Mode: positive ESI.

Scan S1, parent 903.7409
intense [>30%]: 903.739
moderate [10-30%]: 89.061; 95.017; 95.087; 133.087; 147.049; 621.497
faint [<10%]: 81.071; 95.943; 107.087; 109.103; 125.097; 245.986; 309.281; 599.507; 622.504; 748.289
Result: Composition C57H100NaO6+; not identified further. A better scan would help confirm this. Elutes at 6.1 min.

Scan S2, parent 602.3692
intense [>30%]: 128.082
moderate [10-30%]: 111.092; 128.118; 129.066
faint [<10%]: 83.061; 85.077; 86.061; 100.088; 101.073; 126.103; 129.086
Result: Low-mass fragments fit 129.066 C5H9N2O2+, 128.118 C6H14N3+, 128.082 C5H10N3O+, 126.103 C6H12N3+, 111.092 C6H11N2+, 86.061 C4H8NO+, 85.077 C4H9N2+, 83.061 C4H7N2+. Elutes at 6.4 min.

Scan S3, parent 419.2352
intense [>30%]: 251.047 [C12H12O4P+]; 307.109 [C16H20O4P+]; 363.172 [C20H28O4P+ (C4H8 lost)]
moderate [10-30%]: 149.026; 252.050; 308.112; 364.176
faint [<10%]: 171.140; 357.216
Result: Best ion formula, uncertain: C24H36O4P+. Confidence 0.64. Elutes at 6.4 min.

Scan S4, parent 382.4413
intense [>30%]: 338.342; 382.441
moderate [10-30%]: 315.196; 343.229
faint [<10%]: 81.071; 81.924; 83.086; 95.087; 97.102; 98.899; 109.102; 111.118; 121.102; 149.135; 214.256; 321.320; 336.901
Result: Low-mass fragments fit 121.102 C9H13+, 109.102 C8H13+, 83.086 C6H11+. Elutes at 7.5 min.

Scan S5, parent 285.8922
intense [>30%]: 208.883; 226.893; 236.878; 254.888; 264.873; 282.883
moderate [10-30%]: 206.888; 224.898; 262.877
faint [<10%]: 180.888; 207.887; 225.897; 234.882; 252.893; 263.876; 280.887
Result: Reads as inorganic or metal-containing ion. Confidence 0.80. Elutes at 7.9 min.

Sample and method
Listed for the study as a whole: Homo sapiens, environmental samples
MS platform: Orbitrap (Q-Exactive)
Preparation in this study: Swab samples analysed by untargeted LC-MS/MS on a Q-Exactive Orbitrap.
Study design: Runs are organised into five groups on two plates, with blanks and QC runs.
Material: swab
